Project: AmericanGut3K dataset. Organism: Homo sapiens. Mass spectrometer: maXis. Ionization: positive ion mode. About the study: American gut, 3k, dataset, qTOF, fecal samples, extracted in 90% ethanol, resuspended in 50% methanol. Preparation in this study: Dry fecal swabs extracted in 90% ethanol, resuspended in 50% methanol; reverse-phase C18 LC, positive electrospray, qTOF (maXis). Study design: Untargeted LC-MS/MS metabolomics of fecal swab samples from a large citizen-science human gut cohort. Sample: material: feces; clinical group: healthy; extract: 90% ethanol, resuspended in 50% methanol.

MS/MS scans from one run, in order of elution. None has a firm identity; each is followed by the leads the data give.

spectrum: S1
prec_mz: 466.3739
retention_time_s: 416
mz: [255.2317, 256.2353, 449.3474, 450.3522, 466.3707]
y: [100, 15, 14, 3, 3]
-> Tentatively CCCCCCCCCCCCCC(=O)OCCOCCOCCOCCOCCO or a related isomer (C24H48O7, [M+NH4]+). Estimated probability 0.67.
Fragment ions: 255.2317 C16H31O2+ | 449.3474 C24H49O7+ loss of NH3 | 466.3707 precursor
Ranked candidates for C24H48O7 [M+NH4]+: CCCCCCCCCCCCCC(=O)OCCOCCOCCOCCOCCO: 67% | none of these: 33%

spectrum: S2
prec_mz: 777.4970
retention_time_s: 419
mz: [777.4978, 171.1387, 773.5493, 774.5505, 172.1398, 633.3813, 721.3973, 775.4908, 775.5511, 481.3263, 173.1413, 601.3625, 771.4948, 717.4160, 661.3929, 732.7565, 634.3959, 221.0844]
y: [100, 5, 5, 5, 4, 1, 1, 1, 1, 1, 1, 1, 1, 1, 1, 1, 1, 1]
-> Best ion formula, uncertain: C38H74NaO14+.

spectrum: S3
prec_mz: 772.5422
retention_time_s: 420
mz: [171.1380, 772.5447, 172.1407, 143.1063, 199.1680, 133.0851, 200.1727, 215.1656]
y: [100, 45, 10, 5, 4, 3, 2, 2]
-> [M+NH4]+ of C38H74O14, probably CCCCCCCC(=O)OCCOCCOCCOCCOCCOCCOCCOCCOCCOCCOCCOC(=O)CCCCCCC. Estimated probability 0.72.
Fragment ions: 143.1063 C8H15O2+ | 171.1380 C10H19O2+ | 772.5447 precursor
Ranked candidates for C38H74O14 [M+NH4]+: CCCCCCCC(=O)OCCOCCOCCOCCOCCOCCOCCOCCOCCOCCOCCOC(=O)CCCCCCC: 72% | CCCCCCCC(=O)OCCOCCOCCOCCOCCOCCOCCOCCOCCOCCOCCOC(=O)C(CC)CCCC: 6% | CCCCC(CC)C(=O)OCCOCCOCCOCCOCCOCCOCCOCCOCCOCCOCCOC(=O)C(CC)CCCC: 4% | none of these: 18%

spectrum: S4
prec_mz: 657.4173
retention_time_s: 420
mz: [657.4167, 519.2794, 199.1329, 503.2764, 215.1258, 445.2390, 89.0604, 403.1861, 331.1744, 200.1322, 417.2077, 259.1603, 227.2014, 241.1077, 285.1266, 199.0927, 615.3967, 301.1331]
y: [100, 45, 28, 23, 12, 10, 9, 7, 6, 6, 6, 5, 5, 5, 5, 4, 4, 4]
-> By mass alone: 89.0604 C4H9O2+. Possible markers: 89.0604 (polyethylene glycol unit).

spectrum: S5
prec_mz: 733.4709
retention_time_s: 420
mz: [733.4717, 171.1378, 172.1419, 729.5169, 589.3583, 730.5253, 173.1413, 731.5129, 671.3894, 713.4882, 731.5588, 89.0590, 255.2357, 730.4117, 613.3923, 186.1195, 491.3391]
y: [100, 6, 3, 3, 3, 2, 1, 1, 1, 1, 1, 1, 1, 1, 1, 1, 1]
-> Likely formula C36H70O13 ([M+Na]+, ion C36H70NaO13+).

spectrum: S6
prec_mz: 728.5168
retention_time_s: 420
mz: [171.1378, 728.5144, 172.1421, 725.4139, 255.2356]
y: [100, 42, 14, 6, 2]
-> Likely formula C36H70O13 ([M+NH4]+, ion C36H74NO13+). Another ion of the same compound would help confirm this. Estimated probability 0.83.
Fragment ions: 171.1378 C10H19O2+ | 728.5144 precursor

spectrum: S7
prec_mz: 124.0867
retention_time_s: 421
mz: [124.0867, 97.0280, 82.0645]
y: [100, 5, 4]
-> Ion formula C6H10N3+; adduct and structure open. A better scan would help confirm this.

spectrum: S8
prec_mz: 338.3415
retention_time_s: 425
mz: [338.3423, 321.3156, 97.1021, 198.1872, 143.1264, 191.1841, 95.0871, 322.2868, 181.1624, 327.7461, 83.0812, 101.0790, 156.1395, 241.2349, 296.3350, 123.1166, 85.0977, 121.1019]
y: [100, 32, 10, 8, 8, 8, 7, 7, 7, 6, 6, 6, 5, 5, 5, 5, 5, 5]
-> Ion formula C22H44NO+; adduct and structure open.

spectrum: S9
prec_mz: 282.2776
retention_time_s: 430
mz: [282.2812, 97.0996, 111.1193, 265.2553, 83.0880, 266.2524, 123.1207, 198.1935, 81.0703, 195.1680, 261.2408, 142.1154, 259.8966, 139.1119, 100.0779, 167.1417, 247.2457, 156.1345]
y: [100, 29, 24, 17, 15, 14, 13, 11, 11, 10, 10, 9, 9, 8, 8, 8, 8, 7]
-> By mass alone: 139.1119 C9H15O+, 81.0703 C6H9+.

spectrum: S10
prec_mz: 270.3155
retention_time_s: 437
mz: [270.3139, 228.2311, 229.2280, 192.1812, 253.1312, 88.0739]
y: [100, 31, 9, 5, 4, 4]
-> Best ion formula, uncertain: C18H40N+.

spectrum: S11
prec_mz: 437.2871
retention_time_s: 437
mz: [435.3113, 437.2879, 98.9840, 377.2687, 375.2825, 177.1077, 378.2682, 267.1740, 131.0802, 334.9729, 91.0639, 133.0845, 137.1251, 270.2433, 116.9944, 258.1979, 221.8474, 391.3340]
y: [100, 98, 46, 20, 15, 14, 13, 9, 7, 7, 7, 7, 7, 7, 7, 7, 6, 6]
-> Best ion formula, uncertain: C23H42NaO6+. A better scan would help confirm this.

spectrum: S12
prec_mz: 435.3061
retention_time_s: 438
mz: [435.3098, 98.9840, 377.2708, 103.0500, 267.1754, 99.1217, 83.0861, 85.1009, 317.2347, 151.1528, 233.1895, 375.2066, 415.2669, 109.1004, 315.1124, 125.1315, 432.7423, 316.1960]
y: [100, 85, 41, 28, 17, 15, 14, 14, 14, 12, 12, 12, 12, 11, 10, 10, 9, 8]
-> By mass alone: 125.1315 C9H17+, 109.1004 C8H13+, 85.1009 C6H13+, 83.0861 C6H11+.

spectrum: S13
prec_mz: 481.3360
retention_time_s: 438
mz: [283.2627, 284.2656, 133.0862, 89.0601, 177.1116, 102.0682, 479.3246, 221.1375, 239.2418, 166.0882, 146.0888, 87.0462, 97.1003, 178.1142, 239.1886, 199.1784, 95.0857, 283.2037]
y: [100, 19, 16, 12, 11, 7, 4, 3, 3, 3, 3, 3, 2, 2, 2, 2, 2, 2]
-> By mass alone: 133.0862 C6H13O3+, 89.0601 C4H9O2+. Possible markers: 133.0862 (polyethylene glycol unit).

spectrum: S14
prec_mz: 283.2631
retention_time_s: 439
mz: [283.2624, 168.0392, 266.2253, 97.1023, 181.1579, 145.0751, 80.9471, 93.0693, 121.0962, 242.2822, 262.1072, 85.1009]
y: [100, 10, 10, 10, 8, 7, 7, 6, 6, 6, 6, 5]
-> Likely formula C18H34O2 ([M+H]+, ion C18H35O2+).

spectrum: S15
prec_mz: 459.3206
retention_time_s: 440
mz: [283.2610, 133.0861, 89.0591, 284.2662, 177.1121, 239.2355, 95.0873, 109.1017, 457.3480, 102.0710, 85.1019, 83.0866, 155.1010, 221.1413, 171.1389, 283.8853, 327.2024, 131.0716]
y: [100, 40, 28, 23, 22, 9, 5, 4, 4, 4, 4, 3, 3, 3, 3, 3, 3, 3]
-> Best ion formula, uncertain: C27H43N2O4+. A better scan would help confirm this. Estimated probability 0.70.
Fragment ions: 109.1017 C8H13+ | 239.2355 C16H31O+ | 283.2610 C18H35O2+ loss of C9H8N2O2
